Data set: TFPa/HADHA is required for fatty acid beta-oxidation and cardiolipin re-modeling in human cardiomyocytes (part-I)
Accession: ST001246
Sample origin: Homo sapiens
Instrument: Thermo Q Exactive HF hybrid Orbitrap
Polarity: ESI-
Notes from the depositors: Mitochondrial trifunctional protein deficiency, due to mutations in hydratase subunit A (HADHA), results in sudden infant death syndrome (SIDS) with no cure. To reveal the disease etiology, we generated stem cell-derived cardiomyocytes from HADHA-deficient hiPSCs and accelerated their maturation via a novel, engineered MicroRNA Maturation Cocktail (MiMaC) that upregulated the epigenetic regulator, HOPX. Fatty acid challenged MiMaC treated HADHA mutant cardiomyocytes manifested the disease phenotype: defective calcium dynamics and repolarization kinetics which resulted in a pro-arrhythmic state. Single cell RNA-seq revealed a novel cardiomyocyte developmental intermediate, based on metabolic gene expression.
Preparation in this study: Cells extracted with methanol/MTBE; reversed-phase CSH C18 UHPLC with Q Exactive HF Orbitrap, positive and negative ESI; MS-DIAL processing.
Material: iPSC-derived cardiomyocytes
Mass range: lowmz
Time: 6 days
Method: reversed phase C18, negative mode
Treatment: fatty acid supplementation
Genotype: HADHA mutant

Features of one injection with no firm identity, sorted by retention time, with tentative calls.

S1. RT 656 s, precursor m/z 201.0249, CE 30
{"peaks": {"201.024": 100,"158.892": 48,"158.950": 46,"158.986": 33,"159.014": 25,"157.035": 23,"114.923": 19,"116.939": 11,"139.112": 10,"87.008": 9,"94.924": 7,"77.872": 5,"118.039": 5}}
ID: Likely inorganic or metal-containing ion. Estimated probability 0.80.

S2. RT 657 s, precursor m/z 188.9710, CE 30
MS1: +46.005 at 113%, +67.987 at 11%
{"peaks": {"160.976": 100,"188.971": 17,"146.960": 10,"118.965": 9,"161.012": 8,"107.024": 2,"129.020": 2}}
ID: Likely inorganic or metal-containing ion. Estimated probability 0.80.

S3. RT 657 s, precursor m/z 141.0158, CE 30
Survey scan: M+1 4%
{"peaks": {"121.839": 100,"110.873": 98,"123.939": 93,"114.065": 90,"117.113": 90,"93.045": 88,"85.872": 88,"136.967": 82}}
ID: Likely inorganic or metal-containing ion. Estimated probability 0.65.

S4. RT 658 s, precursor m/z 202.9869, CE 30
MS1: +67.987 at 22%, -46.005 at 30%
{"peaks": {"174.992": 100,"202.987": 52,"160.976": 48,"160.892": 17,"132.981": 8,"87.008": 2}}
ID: Neutral losses: CO to 174.992, C2H2O to 160.976. Ranked ion formulas (unconfirmed): C6H4ClN2O4- 0.40.

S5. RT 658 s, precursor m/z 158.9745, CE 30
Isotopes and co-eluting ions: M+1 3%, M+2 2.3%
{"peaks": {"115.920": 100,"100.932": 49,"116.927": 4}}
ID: Likely inorganic or metal-containing ion. Estimated probability 0.80.

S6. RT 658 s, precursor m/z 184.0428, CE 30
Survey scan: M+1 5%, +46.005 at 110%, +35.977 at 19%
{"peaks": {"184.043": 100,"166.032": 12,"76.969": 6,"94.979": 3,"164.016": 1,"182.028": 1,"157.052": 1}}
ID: Neutral losses: H2O to 166.032.

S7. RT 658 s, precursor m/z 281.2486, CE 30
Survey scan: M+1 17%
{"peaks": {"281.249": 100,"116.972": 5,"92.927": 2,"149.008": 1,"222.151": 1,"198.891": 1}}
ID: Likely inorganic or metal-containing ion. Estimated probability 0.80.

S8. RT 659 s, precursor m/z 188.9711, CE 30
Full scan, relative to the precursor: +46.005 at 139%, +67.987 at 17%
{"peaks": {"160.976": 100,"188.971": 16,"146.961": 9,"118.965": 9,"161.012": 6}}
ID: Likely inorganic or metal-containing ion. Estimated probability 0.80.

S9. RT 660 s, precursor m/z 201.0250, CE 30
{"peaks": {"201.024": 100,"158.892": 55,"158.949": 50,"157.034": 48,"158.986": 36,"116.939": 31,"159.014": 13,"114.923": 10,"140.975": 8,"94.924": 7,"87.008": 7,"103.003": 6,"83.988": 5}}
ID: Likely inorganic or metal-containing ion. Estimated probability 0.80.

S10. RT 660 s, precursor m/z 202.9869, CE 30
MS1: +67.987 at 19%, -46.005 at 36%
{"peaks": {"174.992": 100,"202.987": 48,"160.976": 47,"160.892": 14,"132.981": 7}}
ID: Neutral losses: CO to 174.992, C2H2O to 160.976. Ranked ion formulas (unconfirmed): C6H4ClN2O4- 0.64. Under C6H4ClN2O4-: assigned ions: 174.992 C5H4ClN2O3-, 160.976 C4H2ClN2O3-, 132.981 C3H2ClN2O2-.

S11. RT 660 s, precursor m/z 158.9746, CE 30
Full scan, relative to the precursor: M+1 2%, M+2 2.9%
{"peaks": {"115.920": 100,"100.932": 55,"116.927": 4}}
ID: Likely inorganic or metal-containing ion. Estimated probability 0.80.

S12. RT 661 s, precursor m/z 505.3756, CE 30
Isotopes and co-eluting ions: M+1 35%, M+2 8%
{"peaks": {"445.354": [100, "C25H49O6-"],"213.181": 26,"331.267": 24,"445.423": 5,"419.215": 3,"348.003": 3,"137.992": 3,"80.976": 2}}
ID: Composition C27H53O8-; not identified further. A better scan would help confirm this. Estimated probability 0.93.

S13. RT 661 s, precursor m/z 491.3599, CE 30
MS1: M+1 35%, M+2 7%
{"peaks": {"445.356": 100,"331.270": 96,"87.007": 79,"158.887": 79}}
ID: Ion formula probably C26H51O8-. A better scan would help confirm this.

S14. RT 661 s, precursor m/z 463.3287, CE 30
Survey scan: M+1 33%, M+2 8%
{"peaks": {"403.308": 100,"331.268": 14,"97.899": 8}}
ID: Ion formula probably C24H47O8-.

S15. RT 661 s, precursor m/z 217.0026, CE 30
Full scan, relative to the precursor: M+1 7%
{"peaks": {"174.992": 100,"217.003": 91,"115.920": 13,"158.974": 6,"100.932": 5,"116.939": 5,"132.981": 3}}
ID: Likely inorganic or metal-containing ion. A better scan would help confirm this. Estimated probability 0.78.

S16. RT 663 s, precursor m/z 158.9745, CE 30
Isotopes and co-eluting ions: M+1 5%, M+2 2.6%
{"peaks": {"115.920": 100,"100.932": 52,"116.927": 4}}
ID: Likely inorganic or metal-containing ion. Estimated probability 0.80.

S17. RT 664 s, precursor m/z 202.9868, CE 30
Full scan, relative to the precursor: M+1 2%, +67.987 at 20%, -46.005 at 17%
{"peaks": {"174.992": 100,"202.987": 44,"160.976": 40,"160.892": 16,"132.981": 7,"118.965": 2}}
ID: Neutral losses: CO to 174.992, C2H2O to 160.976. Ranked ion formulas (unconfirmed): C5H4N2O5P- 0.61. Under C5H4N2O5P-: fragments: 174.992 C4H4N2O4P-, 160.976 C3H2N2O4P-, 132.981 C2H2N2O3P-.

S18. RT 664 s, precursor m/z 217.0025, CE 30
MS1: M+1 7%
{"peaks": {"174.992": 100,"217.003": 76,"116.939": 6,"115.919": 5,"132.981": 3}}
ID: Likely inorganic or metal-containing ion. A better scan would help confirm this. Estimated probability 0.78.

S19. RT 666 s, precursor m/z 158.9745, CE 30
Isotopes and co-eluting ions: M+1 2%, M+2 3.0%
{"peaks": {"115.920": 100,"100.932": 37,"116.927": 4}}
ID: Likely inorganic or metal-containing ion. Estimated probability 0.80.

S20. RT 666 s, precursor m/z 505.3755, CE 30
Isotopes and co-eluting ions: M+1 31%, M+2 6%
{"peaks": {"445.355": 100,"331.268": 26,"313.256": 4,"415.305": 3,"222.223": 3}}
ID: Composition C27H53O8-; not identified further. A better scan would help confirm this.

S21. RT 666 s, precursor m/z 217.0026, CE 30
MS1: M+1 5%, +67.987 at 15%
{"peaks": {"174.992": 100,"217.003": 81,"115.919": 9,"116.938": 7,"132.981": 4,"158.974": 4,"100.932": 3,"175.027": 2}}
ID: Likely inorganic or metal-containing ion. A better scan would help confirm this. Estimated probability 0.78.

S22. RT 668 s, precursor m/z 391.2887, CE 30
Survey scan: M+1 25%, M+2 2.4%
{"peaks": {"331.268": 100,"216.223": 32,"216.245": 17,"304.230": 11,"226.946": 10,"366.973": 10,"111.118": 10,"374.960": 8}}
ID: Neutral losses: C2H4O2 to 331.268.
